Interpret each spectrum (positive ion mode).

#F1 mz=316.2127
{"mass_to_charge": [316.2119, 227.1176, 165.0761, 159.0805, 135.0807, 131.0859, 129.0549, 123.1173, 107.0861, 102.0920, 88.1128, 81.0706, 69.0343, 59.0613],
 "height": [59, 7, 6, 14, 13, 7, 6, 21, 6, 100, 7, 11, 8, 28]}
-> Ion formula probably C16H30NO5+. A better scan would help confirm this. Confidence 0.76. Eluted at 108 s.
Fragment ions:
m/z 69.0343 C4H5O+
m/z 81.0706 C6H9+
m/z 88.1128 C5H14N+
m/z 102.0920 C5H12NO+
m/z 107.0861 C8H11+
m/z 123.1173 C9H15+
m/z 129.0549 C6H9O3+
m/z 131.0859 C10H11+
m/z 135.0807 C9H11O+
m/z 159.0805 C11H11O+
m/z 165.0761 C6H13O5+
m/z 316.2119 C16H30NO5+ (precursor)

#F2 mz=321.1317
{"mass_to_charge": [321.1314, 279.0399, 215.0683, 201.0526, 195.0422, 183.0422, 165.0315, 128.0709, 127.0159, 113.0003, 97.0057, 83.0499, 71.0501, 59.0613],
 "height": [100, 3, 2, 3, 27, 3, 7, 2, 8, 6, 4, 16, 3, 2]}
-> Small ions: 59.0613 C2H7N2+. Eluted at 108 s.

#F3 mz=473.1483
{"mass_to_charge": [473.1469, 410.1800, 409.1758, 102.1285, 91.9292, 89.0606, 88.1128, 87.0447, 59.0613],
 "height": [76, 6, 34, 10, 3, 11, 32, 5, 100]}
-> Ion formula probably C24H25O10+. The call may need more than this one scan. Some main peaks are unassigned, so the spectrum may be mixed. Eluted at 109 s.

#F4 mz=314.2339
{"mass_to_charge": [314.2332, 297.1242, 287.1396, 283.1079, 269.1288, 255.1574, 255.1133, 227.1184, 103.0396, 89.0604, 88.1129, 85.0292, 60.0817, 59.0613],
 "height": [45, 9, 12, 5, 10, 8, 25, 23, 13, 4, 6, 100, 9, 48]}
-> The ion is C17H32NO4+. Eluted at 110 s.

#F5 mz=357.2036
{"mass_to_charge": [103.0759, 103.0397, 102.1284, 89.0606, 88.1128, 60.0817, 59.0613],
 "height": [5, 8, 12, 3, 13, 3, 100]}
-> Ion formula probably C22H29O4+. Another ion of the same compound would help confirm this. Some main peaks are unassigned, so the spectrum may be mixed. Eluted at 110 s.

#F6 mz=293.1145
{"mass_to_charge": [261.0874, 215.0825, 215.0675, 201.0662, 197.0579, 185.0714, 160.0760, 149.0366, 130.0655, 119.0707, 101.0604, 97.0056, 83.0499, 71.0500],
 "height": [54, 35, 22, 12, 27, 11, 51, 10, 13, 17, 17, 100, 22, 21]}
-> Reads as calcium adduct ion (CaC11H22N2O3Na+). Confidence 0.67. Eluted at 110 s.

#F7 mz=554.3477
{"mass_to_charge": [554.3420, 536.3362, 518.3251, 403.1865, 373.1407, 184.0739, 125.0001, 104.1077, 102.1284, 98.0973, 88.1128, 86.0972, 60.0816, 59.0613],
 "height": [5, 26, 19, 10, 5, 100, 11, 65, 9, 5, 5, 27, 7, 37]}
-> Tentatively the lipid PC 18:0;O (C26H52NO9P, [M+H]+). Confidence 0.53. Eluted at 110 s.
Fragment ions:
m/z 60.0816 C3H10N+
m/z 86.0972 C5H12N+
m/z 88.1128 C5H14N+
m/z 98.0973 C6H12N+
m/z 102.1284 C6H16N+
m/z 104.1077 C5H14NO+
m/z 125.0001 C2H6O4P+
m/z 518.3251 C26H49NO7P+ loss of 2 H2O
m/z 536.3362 C26H51NO8P+ loss of H2O
m/z 554.3420 C26H53NO9P+ (precursor)

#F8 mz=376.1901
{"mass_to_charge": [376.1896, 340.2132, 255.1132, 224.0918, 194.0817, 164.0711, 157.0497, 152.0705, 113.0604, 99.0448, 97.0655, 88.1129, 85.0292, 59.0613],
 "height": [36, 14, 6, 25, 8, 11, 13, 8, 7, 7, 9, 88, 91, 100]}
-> Neutral losses: HCl to 340.2132. Small ions: 88.1129 C5H14N+, 85.0292 C4H5O2+, 59.0613 C2H7N2+. Eluted at 110 s.

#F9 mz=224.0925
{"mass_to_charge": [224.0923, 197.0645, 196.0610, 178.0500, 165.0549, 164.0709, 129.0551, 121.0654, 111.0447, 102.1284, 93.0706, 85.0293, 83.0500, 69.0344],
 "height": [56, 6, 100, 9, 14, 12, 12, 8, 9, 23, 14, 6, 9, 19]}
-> Ion formula probably C11H14NO4+. Confidence 0.76. Eluted at 110 s.
Fragment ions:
m/z 69.0344 C4H5O+
m/z 83.0500 C5H7O+
m/z 85.0293 C4H5O2+
m/z 93.0706 C7H9+
m/z 111.0447 C6H7O2+
m/z 121.0654 C8H9O+
m/z 129.0551 C6H9O3+ loss of C5H5NO
m/z 164.0709 C9H10NO2+ loss of C2H4O2
m/z 165.0549 C9H9O3+ loss of C2H5NO
m/z 178.0500 C9H8NO3+ loss of C2H6O
m/z 196.0610 C9H10NO4+ loss of C2H4
m/z 224.0923 C11H14NO4+ (precursor)

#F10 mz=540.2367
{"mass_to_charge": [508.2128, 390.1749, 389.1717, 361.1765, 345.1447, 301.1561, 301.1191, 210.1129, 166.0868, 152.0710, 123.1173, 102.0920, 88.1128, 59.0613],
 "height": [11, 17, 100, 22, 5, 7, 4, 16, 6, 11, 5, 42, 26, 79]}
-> Neutral losses: CH4O to 508.2128. Small ions: 88.1128 C5H14N+, 59.0613 C2H7N2+. Eluted at 110 s.

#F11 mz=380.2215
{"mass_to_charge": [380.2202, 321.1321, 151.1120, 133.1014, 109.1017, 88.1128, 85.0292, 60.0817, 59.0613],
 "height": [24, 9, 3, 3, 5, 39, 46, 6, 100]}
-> Small ions: 88.1128 C5H14N+, 85.0292 C4H5O2+, 60.0817 C3H10N+, 59.0613 C2H7N2+. Possible markers: 85.0292 (the acylcarnitine marker). Eluted at 112 s.

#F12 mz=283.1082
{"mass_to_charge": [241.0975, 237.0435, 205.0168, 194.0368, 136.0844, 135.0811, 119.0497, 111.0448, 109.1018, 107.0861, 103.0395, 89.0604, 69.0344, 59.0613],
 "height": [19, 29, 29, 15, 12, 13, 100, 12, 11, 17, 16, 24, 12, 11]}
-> C16H15N2O3+; most likely C16H14N2O3 as [M+H]+. No structure assigned. A better scan would help confirm this. Confidence 0.76. Eluted at 112 s.
Fragment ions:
m/z 59.0613 C2H7N2+
m/z 69.0344 C4H5O+
m/z 103.0395 C4H7O3+
m/z 107.0861 C8H11+
m/z 111.0448 C6H7O2+
m/z 119.0497 C8H7O+
m/z 135.0811 C9H11O+
m/z 241.0975 C14H13N2O2+ loss of C2H2O

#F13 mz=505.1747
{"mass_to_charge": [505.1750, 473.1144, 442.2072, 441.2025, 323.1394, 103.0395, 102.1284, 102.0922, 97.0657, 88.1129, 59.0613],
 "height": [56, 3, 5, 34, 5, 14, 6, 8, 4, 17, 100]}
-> Small ions: 103.0395 C4H7O3+, 102.1284 C6H16N+, 88.1129 C5H14N+, 59.0613 C2H7N2+. Eluted at 112 s.

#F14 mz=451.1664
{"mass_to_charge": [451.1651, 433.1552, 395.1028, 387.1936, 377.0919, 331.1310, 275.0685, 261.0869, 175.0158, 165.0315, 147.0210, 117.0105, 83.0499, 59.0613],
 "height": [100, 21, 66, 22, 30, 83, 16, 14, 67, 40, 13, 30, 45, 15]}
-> Ion formula probably C19H33O8P2+. Confidence 0.61. Eluted at 112 s.
Fragment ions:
m/z 83.0499 C5H7O+
m/z 147.0210 C5H8O3P+
m/z 165.0315 C5H10O4P+
m/z 175.0158 C6H8O4P+
m/z 377.0919 C15H23O7P2+ loss of C4H10O
m/z 395.1028 C15H25O8P2+ loss of C4H8
m/z 433.1552 C19H31O7P2+ loss of H2O
m/z 451.1651 C19H33O8P2+ (precursor)

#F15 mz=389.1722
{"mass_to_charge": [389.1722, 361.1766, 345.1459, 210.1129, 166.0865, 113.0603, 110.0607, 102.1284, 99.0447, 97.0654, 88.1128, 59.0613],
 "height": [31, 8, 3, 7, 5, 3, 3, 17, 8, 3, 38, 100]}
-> Ranked ion formulas (unconfirmed): C20H25N2O6+, score 0.45. Small ions: 102.1284 C6H16N+, 88.1128 C5H14N+, 59.0613 C2H7N2+. Eluted at 112 s.

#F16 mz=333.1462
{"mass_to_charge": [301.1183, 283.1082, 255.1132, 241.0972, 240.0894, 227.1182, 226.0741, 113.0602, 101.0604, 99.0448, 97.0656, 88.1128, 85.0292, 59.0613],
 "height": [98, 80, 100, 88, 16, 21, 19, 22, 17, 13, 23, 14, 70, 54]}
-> C17H21N2O5+; most likely C17H20N2O5 as [M+H]+. No structure assigned. A better scan would help confirm this. Confidence 0.89. Eluted at 113 s.
Fragment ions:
m/z 59.0613 C2H7N2+
m/z 85.0292 C4H5O2+
m/z 88.1128 C5H14N+
m/z 97.0656 C6H9O+
m/z 99.0448 C5H7O2+
m/z 101.0604 C5H9O2+
m/z 113.0602 C6H9O2+
m/z 226.0741 C10H12NO5+
m/z 227.1182 C14H15N2O+
m/z 240.0894 C11H14NO5+ loss of C6H7N
m/z 241.0972 C14H13N2O2+ loss of C3H8O3
m/z 255.1132 C15H15N2O2+ loss of C2H6O3
m/z 283.1082 C16H15N2O3+ loss of CH6O2
m/z 301.1183 C16H17N2O4+ loss of CH4O

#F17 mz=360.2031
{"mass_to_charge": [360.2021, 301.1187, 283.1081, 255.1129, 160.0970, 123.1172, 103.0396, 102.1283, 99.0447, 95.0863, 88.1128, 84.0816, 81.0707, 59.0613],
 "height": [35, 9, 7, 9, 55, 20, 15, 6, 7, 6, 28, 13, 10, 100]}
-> Ranked ion formulas (unconfirmed): C18H26N5O3+, score 0.10. Small ions: 103.0396 C4H7O3+, 102.1283 C6H16N+, 95.0863 C7H11+, 88.1128 C5H14N+, 84.0816 C5H10N+, 81.0707 C6H9+, 59.0613 C2H7N2+. Eluted at 113 s.

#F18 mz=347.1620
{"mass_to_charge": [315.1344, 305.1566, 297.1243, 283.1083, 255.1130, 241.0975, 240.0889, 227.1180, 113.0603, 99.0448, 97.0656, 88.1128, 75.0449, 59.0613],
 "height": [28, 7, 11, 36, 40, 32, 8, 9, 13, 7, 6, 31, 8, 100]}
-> C18H23N2O5+; most likely C18H22N2O5 as [M+H]+. No structure assigned. A better scan would help confirm this. Confidence 0.86. Eluted at 113 s.
Fragment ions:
m/z 59.0613 C2H7N2+
m/z 75.0449 C3H7O2+
m/z 88.1128 C5H14N+
m/z 97.0656 C6H9O+
m/z 99.0448 C5H7O2+
m/z 113.0603 C6H9O2+
m/z 227.1180 C14H15N2O+
m/z 240.0889 C11H14NO5+
m/z 241.0975 C14H13N2O2+
m/z 255.1130 C15H15N2O2+ loss of C3H8O3
m/z 283.1083 C16H15N2O3+ loss of C2H8O2
m/z 297.1243 C17H17N2O3+ loss of CH6O2
m/z 315.1344 C17H19N2O4+ loss of CH4O

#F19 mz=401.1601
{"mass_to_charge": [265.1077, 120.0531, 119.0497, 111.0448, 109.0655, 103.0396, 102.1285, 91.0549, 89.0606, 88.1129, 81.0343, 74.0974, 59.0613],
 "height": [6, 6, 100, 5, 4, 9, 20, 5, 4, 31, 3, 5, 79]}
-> C22H25O7+; most likely C22H24O7 as [M+H]+. No structure assigned. Some main peaks are unassigned, so the spectrum may be mixed. Eluted at 113 s.

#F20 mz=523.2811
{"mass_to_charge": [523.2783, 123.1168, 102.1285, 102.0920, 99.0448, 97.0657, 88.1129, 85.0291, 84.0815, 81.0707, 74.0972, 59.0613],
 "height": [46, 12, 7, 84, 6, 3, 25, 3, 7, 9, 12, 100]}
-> Small ions: 102.1285 C6H16N+, 88.1129 C5H14N+, 84.0815 C5H10N+, 81.0707 C6H9+, 74.0972 C4H12N+, 59.0613 C2H7N2+. Eluted at 113 s.

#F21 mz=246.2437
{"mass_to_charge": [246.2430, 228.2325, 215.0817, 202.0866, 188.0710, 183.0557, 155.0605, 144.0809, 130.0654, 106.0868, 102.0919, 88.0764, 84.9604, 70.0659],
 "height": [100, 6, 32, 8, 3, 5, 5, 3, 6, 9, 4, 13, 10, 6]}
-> The ion is C14H32NO2+. A better scan would help confirm this. Eluted at 114 s.

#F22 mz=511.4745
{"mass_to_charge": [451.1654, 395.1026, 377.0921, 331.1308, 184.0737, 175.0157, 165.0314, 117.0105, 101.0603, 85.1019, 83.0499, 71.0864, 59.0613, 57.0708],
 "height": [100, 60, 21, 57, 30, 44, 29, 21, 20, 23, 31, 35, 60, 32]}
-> Small ions: 85.1019 C6H13+, 71.0864 C5H11+, 59.0613 C2H7N2+, 57.0708 C4H9+. Eluted at 114 s.

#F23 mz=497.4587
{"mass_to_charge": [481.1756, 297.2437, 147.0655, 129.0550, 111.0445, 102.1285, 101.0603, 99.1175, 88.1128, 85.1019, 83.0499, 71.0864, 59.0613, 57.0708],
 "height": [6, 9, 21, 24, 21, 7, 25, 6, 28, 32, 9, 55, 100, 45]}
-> The ion is C31H61O4+. Likely class: Fatty Acyls. Confidence 0.98. Eluted at 114 s.
Fragment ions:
m/z 57.0708 C4H9+
m/z 71.0864 C5H11+
m/z 83.0499 C5H7O+
m/z 85.1019 C6H13+
m/z 99.1175 C7H15+
m/z 101.0603 C5H9O2+
m/z 111.0445 C6H7O2+
m/z 129.0550 C6H9O3+
m/z 147.0655 C6H11O4+
m/z 297.2437 C18H33O3+

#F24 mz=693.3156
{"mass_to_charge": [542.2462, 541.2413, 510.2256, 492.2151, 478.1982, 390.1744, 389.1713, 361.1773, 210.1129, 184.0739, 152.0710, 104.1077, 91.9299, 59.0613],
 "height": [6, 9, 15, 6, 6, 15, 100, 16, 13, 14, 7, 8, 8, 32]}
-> Small ions: 104.1077 C5H14NO+, 59.0613 C2H7N2+. Eluted at 114 s.

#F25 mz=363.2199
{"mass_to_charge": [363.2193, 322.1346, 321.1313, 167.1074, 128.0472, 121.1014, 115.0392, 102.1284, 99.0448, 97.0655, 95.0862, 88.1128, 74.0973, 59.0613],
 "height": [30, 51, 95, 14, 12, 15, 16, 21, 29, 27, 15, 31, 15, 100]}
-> Ion formula probably C21H31O5+. Some main peaks are unassigned, so the spectrum may be mixed. Eluted at 115 s.

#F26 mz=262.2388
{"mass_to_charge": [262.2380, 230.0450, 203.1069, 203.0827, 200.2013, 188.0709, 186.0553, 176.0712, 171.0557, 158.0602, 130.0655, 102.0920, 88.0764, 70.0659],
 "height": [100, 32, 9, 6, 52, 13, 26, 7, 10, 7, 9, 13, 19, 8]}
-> Ion formula probably C14H32NO3+. A better scan would help confirm this. Eluted at 115 s.

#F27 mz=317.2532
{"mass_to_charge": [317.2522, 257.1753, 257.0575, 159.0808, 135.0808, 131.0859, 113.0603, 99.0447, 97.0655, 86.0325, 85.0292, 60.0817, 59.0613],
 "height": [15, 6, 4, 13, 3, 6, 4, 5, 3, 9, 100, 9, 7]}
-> Ion formula probably C17H34NO4+. The selected precursor is its M+1 isotope peak. Confidence 0.55. Eluted at 116 s.

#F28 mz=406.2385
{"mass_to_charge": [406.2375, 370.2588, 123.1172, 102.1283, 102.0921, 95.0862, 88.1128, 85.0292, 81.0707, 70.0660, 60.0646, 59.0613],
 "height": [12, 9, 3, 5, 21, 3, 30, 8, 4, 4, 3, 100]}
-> Small ions: 88.1128 C5H14N+, 85.0292 C4H5O2+, 59.0613 C2H7N2+. Eluted at 116 s.

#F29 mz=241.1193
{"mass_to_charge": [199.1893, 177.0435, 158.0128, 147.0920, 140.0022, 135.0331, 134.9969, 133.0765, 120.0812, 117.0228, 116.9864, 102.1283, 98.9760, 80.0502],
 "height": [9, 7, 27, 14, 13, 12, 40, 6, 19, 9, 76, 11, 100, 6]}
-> Reads as calcium adduct ion (CaC5H21N4O4+). Confidence 0.53. Eluted at 116 s.

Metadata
Organism: Homo sapiens
Mass spectrometer: Q-Exactive
Preparation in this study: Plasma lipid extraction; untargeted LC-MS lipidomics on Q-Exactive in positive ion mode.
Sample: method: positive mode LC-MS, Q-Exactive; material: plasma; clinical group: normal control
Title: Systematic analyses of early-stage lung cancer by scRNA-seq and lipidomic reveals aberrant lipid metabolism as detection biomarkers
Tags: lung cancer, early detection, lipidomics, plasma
